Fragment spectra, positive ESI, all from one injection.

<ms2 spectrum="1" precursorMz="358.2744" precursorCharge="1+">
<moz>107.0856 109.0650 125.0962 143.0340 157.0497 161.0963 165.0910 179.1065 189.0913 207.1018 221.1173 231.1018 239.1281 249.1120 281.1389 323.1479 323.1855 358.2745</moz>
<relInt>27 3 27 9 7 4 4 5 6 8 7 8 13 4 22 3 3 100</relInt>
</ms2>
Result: Fragments with one fitting formula: 157.0497 C7H9O4+, 143.0340 C6H7O4+, 125.0962 C8H13O+, 109.0650 C7H9O+, 107.0856 C8H11+. Elutes at 431 s.

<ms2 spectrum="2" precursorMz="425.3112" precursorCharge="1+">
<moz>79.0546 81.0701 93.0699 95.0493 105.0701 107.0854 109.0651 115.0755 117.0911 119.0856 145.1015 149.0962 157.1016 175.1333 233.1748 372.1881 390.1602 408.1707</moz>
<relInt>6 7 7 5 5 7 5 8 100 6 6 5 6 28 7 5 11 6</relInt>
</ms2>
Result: [M+H]+ of C21H44O8; probably PPG (7), CC(O)COC(C)COC(C)COC(C)COC(C)COC(C)COC(C)CO or a near isomer. Likely class: Organooxygen compounds. Elutes at 410 s.
Assigned peaks: m/z 233.1748 C12H25O4+; m/z 175.1333 C9H19O3+; m/z 157.1016 C12H13+; m/z 149.0962 C10H13O+; m/z 145.1015 C11H13+; m/z 119.0856 C9H11+; m/z 117.0911 C6H13O2+; m/z 115.0755 C6H11O2+; m/z 109.0651 C7H9O+; m/z 107.0854 C8H11+; m/z 105.0701 C8H9+; m/z 95.0493 C6H7O+; m/z 93.0699 C7H9+; m/z 81.0701 C6H9+; m/z 79.0546 C6H7+
Ranked candidates for C21H44O8 [M+H]+: 29% PPG (7), CC(O)COC(C)COC(C)COC(C)COC(C)COC(C)COC(C)CO; 5% CC(O)COCC(C)OCC(C)OCC(C)OCC(C)OCC(C)OCC(C)O; 4% OCCCOCCCOCCCOCCCOCCCOCCCOCCCO; 62% not listed

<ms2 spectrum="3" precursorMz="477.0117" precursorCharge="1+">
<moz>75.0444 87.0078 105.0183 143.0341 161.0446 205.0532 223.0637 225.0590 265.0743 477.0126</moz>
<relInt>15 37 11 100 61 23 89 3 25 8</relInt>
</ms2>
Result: Fragments with one fitting formula: 161.0446 C6H9O5+, 143.0341 C6H7O4+, 105.0183 C3H5O4+, 87.0078 C3H3O3+, 75.0444 C3H7O2+. Elutes at 417 s.

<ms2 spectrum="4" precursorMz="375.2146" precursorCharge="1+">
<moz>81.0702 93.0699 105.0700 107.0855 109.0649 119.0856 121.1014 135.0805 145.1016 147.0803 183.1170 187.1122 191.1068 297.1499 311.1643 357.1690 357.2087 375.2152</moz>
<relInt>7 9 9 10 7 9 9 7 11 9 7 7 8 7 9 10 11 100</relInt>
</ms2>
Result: Tentative composition C20H32NaO5+. Elutes at 457 s.
Assigned peaks: m/z 375.2152 precursor; m/z 191.1068 C12H15O2+; m/z 187.1122 C13H15O+; m/z 183.1170 C14H15+; m/z 147.0803 C10H11O+; m/z 145.1016 C11H13+; m/z 135.0805 C9H11O+; m/z 121.1014 C9H13+; m/z 119.0856 C9H11+; m/z 109.0649 C7H9O+; m/z 107.0855 C8H11+; m/z 105.0700 C8H9+; m/z 93.0699 C7H9+; m/z 81.0702 C6H9+
Ranked candidates for C20H32O5 [M+Na]+: 9% PGI2, CCCCCC(O)C=CC1C(O)CC2OC(=CCCCC(=O)O)CC21; 91% not listed

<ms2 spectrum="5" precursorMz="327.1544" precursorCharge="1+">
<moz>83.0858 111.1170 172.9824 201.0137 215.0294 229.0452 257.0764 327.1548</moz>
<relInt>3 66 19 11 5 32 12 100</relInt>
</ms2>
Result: Fragments with one fitting formula: 111.1170 C8H15+. Formula candidates: C18H28ClOS+ 0.11. Elutes at 439 s.

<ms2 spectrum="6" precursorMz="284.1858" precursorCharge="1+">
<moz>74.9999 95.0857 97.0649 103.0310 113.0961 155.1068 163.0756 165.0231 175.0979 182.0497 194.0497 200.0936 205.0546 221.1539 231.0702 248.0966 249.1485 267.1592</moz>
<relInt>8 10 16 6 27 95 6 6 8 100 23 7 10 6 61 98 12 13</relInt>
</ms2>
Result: Ion C15H26NO4+, likely [M+NH4]+ of C15H22O4; structure open. Elutes at 449 s.

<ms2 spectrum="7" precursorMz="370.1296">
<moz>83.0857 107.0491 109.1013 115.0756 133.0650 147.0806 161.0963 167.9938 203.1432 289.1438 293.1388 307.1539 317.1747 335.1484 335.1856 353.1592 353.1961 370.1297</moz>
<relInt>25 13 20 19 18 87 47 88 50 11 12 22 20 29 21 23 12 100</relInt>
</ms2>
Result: Fragments with one fitting formula: 115.0756 C6H11O2+, 109.1013 C8H13+, 107.0491 C7H7O+, 83.0857 C6H11+. Formula candidates: C18H22ClN3NaO2+ 0.11. Elutes at 413 s.

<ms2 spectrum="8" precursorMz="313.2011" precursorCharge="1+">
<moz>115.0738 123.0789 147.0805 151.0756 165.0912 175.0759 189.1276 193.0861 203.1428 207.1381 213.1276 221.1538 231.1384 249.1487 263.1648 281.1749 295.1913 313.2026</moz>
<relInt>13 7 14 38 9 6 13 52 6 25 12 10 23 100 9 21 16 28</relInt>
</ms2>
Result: Ion C17H29O5+, likely [M+H]+ of C17H28O5; structure open. Elutes at 444 s.
Assigned peaks: m/z 313.2026 precursor; m/z 295.1913 C17H27O4+ (H2O lost); m/z 281.1749 C16H25O4+ (CH4O lost); m/z 263.1648 C16H23O3+ (CH6O2 lost); m/z 249.1487 C15H21O3+ (C2H8O2 lost); m/z 231.1384 C15H19O2+ (C2H10O3 lost); m/z 221.1538 C14H21O2+ (C3H8O3 lost); m/z 213.1276 C15H17O+; m/z 207.1381 C13H19O2+; m/z 203.1428 C14H19O+; m/z 165.0912 C10H13O2+; m/z 151.0756 C9H11O2+; m/z 147.0805 C10H11O+
Ranked candidates for C17H28O5 [M+H]+: 11% Arteether, CCOC1OC2OC3(C)CCC4C(C)CCC(C1C)C24OO3; 10% methyl 9-(2-methoxy-3,4-dimethyl-5-oxofuran-2-yl)nonanoate, COC(=O)CCCCCCCCC1(OC)OC(=O)C(C)=C1C; 79% not listed

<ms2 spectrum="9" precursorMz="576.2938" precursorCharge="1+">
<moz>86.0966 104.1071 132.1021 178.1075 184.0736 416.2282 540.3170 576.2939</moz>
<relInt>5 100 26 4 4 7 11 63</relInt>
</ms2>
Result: Neutral losses: HCl to 540.3170. Fragments with one fitting formula: 132.1021 C6H14NO2+, 104.1071 C5H14NO+. Elutes at 426 s.

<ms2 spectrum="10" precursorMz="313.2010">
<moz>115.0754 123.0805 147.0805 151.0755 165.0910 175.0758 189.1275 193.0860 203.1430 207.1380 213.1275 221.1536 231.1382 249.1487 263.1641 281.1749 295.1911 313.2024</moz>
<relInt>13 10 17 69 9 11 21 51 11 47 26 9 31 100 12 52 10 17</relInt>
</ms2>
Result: Ion C17H29O5+, likely [M+H]+ of C17H28O5; structure open. Elutes at 415 s.
Assigned peaks: m/z 313.2024 precursor; m/z 295.1911 C17H27O4+ (H2O lost); m/z 281.1749 C16H25O4+ (CH4O lost); m/z 263.1641 C16H23O3+ (CH6O2 lost); m/z 249.1487 C15H21O3+ (C2H8O2 lost); m/z 231.1382 C15H19O2+ (C2H10O3 lost); m/z 221.1536 C14H21O2+ (C3H8O3 lost); m/z 213.1275 C15H17O+; m/z 207.1380 C13H19O2+; m/z 203.1430 C14H19O+; m/z 165.0910 C10H13O2+; m/z 151.0755 C9H11O2+; m/z 147.0805 C10H11O+; m/z 123.0805 C8H11O+; m/z 115.0754 C6H11O2+
Ranked candidates for C17H28O5 [M+H]+: 11% Arteether, CCOC1OC2OC3(C)CCC4C(C)CCC(C1C)C24OO3; 10% methyl 9-(2-methoxy-3,4-dimethyl-5-oxofuran-2-yl)nonanoate, COC(=O)CCCCCCCCC1(OC)OC(=O)C(C)=C1C; 79% not listed

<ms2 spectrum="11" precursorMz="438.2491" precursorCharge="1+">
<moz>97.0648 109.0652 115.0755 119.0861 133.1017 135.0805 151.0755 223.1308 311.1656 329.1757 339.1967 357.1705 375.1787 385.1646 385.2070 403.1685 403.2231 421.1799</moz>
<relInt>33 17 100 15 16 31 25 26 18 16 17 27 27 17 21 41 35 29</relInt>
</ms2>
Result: Tentative composition C23H36NO7+. Elutes at 446 s.
Assigned peaks: m/z 357.1705 C21H25O5+ (C2H11NO2 lost); m/z 339.1967 C22H27O3+ (CH9NO4 lost); m/z 329.1757 C20H25O4+; m/z 151.0755 C9H11O2+; m/z 135.0805 C9H11O+; m/z 133.1017 C10H13+; m/z 119.0861 C9H11+; m/z 115.0755 C6H11O2+; m/z 109.0652 C7H9O+; m/z 97.0648 C6H9O+

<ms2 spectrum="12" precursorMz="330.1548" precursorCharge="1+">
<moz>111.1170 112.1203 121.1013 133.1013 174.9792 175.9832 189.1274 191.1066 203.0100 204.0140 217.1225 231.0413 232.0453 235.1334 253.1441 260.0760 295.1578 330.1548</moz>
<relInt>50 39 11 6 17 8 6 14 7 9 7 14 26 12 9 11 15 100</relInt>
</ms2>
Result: Fragments with one fitting formula: 133.1013 C10H13+, 121.1013 C9H13+, 111.1170 C8H15+. Elutes at 442 s.

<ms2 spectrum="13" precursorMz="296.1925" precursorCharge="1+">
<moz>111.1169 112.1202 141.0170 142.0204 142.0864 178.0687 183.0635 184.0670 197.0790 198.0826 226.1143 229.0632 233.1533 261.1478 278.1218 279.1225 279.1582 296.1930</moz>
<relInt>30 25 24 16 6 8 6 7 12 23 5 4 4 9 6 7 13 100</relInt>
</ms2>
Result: Unassigned. Elutes at 425 s.

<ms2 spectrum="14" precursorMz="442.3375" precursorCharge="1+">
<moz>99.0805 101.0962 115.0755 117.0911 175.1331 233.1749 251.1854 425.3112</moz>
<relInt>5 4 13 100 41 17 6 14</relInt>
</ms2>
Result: Likely PPG (7), CC(O)COC(C)COC(C)COC(C)COC(C)COC(C)COC(C)CO (C21H44O8, [M+NH4]+). Likely class: Organooxygen compounds. Elutes at 417 s.
Assigned peaks: m/z 425.3112 C21H45O8+ (NH3 lost); m/z 251.1854 C12H27O5+; m/z 233.1749 C12H25O4+; m/z 175.1331 C9H19O3+; m/z 117.0911 C6H13O2+; m/z 115.0755 C6H11O2+; m/z 101.0962 C6H13O+; m/z 99.0805 C6H11O+
Ranked candidates for C21H44O8 [M+NH4]+: 76% PPG (7), CC(O)COC(C)COC(C)COC(C)COC(C)COC(C)COC(C)CO; 4% CC(O)COCC(C)OCC(C)OCC(C)OCC(C)OCC(C)OCC(C)O; 20% not listed

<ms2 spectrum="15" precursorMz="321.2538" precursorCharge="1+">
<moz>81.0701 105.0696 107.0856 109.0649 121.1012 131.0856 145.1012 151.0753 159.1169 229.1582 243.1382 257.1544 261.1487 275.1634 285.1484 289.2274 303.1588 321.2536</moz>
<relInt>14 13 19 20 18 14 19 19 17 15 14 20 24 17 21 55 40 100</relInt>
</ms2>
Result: Tentative composition C19H33N2O2+. Elutes at 452 s.
Assigned peaks: m/z 321.2536 precursor; m/z 289.2274 C18H29N2O+ (CH4O lost); m/z 229.1582 C16H21O+ (C3H12N2O lost); m/z 159.1169 C12H15+; m/z 151.0753 C9H11O2+; m/z 145.1012 C11H13+; m/z 131.0856 C10H11+; m/z 121.1012 C9H13+; m/z 109.0649 C7H9O+; m/z 107.0856 C8H11+; m/z 105.0696 C8H9+; m/z 81.0701 C6H9+

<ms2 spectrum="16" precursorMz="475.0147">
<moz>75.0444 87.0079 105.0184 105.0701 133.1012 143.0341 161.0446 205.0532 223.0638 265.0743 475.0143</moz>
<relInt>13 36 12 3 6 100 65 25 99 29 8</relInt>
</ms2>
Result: Likely metal adduct ion. Elutes at 417 s.

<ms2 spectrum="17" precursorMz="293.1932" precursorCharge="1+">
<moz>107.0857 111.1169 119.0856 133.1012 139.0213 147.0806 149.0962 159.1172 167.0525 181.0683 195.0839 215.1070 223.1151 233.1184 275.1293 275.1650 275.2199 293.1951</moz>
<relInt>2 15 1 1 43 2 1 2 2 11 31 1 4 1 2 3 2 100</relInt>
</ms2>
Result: Composition C18H29OS+; not identified further. A better scan would help confirm this. Elutes at 434 s.
Assigned peaks: m/z 293.1951 precursor; m/z 223.1151 C13H19OS+ (C5H10 lost); m/z 195.0839 C11H15OS+ (C7H14 lost); m/z 181.0683 C10H13OS+; m/z 167.0525 C9H11OS+; m/z 147.0806 C10H11O+; m/z 139.0213 C7H7OS+; m/z 111.1169 C8H15+; m/z 107.0857 C8H11+

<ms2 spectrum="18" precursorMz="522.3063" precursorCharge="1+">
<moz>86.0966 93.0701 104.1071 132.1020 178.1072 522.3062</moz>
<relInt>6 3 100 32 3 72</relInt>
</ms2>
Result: Fragments with one fitting formula: 132.1020 C6H14NO2+, 104.1071 C5H14NO+, 86.0966 C5H12N+. Formula candidates: C28H44NO8+ 0.79. Elutes at 467 s.

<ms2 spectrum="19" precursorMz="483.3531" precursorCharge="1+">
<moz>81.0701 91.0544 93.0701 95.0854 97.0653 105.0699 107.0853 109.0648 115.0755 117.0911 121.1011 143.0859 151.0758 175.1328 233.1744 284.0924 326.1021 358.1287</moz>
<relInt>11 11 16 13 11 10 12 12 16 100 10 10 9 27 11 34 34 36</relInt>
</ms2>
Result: [M+H]+ of C24H50O9; probably PPG (8), CC(O)COC(C)COC(C)COC(C)COC(C)COC(C)COC(C)COC(C)CO or a near isomer. Likely class: Organooxygen compounds. Elutes at 459 s.
Assigned peaks: m/z 233.1744 C12H25O4+; m/z 175.1328 C9H19O3+; m/z 151.0758 C9H11O2+; m/z 143.0859 C11H11+; m/z 121.1011 C9H13+; m/z 117.0911 C6H13O2+; m/z 115.0755 C6H11O2+; m/z 109.0648 C7H9O+; m/z 107.0853 C8H11+; m/z 105.0699 C8H9+; m/z 97.0653 C6H9O+; m/z 95.0854 C7H11+; m/z 93.0701 C7H9+; m/z 91.0544 C7H7+; m/z 81.0701 C6H9+
Ranked candidates for C24H50O9 [M+H]+: 18% PPG (8), CC(O)COC(C)COC(C)COC(C)COC(C)COC(C)COC(C)COC(C)CO; 82% not listed

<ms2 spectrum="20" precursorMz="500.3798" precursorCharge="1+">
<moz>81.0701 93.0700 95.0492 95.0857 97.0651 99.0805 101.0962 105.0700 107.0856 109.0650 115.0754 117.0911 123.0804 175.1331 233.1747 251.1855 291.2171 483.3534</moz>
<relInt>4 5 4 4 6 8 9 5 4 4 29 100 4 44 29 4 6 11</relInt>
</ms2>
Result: Likely PPG (8), CC(O)COC(C)COC(C)COC(C)COC(C)COC(C)COC(C)COC(C)CO (C24H50O9, [M+NH4]+). Likely class: Organooxygen compounds. Elutes at 467 s.
Assigned peaks: m/z 483.3534 C24H51O9+ (NH3 lost); m/z 233.1747 C12H25O4+; m/z 175.1331 C9H19O3+; m/z 123.0804 C8H11O+; m/z 117.0911 C6H13O2+; m/z 115.0754 C6H11O2+; m/z 109.0650 C7H9O+; m/z 105.0700 C8H9+; m/z 101.0962 C6H13O+; m/z 99.0805 C6H11O+; m/z 97.0651 C6H9O+; m/z 95.0857 C7H11+; m/z 93.0700 C7H9+; m/z 81.0701 C6H9+
Ranked candidates for C24H50O9 [M+NH4]+: 74% PPG (8), CC(O)COC(C)COC(C)COC(C)COC(C)COC(C)COC(C)COC(C)CO; 5% OCCCOCCCOCCCOCCCOCCCOCCCOCCCOCCCO; 4% CC(O)COC(C)COC(C)COC(C)COCC(C)OCC(C)OCC(C)OCC(C)O; 17% not listed

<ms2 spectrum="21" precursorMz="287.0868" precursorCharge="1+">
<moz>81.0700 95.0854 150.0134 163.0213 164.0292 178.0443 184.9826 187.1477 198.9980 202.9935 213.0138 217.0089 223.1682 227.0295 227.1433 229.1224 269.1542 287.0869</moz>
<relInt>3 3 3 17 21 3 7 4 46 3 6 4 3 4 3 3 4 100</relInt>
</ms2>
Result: Fragments with one fitting formula: 81.0700 C6H9+. Formula candidates: C14H20ClO2S+ 0.13. Elutes at 439 s.

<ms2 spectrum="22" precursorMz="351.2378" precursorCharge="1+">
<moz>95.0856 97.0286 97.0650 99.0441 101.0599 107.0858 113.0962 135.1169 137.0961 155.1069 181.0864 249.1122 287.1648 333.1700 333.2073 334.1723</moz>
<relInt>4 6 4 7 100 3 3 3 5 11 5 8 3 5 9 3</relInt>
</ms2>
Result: Tentative composition C17H35O7+. A better scan would help confirm this. Elutes at 422 s.
Assigned peaks: m/z 181.0864 C10H13O3+; m/z 155.1069 C9H15O2+; m/z 137.0961 C9H13O+; m/z 101.0599 C5H9O2+; m/z 99.0441 C5H7O2+; m/z 97.0286 C5H5O2+; m/z 95.0856 C7H11+

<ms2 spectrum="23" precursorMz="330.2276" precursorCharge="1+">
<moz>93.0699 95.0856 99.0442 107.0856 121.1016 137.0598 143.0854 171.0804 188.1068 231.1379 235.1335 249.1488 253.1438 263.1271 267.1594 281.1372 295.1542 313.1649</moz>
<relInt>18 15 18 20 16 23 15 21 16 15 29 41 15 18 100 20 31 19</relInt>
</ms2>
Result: Ion C17H32NO5+, likely [M+NH4]+ of C17H28O5; structure open. Elutes at 437 s.
Assigned peaks: m/z 267.1594 C15H23O4+ (C2H9NO lost); m/z 253.1438 C14H21O4+ (C3H11NO lost); m/z 249.1488 C15H21O3+ (C2H11NO2 lost); m/z 235.1335 C14H19O3+ (C3H13NO2 lost); m/z 231.1379 C15H19O2+ (C2H13NO3 lost); m/z 171.0804 C12H11O+; m/z 143.0854 C11H11+; m/z 137.0598 C8H9O2+; m/z 121.1016 C9H13+; m/z 107.0856 C8H11+; m/z 99.0442 C5H7O2+; m/z 95.0856 C7H11+; m/z 93.0699 C7H9+

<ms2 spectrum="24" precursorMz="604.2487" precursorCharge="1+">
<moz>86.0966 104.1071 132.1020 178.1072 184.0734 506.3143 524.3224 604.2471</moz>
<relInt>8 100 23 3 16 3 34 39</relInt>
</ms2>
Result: Fragments with one fitting formula: 132.1020 C6H14NO2+, 104.1071 C5H14NO+, 86.0966 C5H12N+. Elutes at 468 s.

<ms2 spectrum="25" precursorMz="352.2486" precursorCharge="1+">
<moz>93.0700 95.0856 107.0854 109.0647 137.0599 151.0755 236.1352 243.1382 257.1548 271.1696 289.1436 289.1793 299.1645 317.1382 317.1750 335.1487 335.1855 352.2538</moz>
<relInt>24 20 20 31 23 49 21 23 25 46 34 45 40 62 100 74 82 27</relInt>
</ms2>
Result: Ion C20H34NO4+, likely [M+NH4]+ of C20H30O4; structure open. Elutes at 466 s.
Assigned peaks: m/z 289.1793 C18H25O3+ (C2H9NO lost); m/z 271.1696 C18H23O2+ (C2H11NO2 lost); m/z 257.1548 C17H21O2+ (C3H13NO2 lost); m/z 151.0755 C9H11O2+; m/z 137.0599 C8H9O2+; m/z 109.0647 C7H9O+; m/z 107.0854 C8H11+; m/z 95.0856 C7H11+; m/z 93.0700 C7H9+

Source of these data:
Source given for the study: Ocean Environmental Samples
Mass spectrometer: Q Exactive
Method: Q Exactive
Dataset: 220420 EcoHABMBARI0421 EnvMetabOrbi
Keywords: Ocean
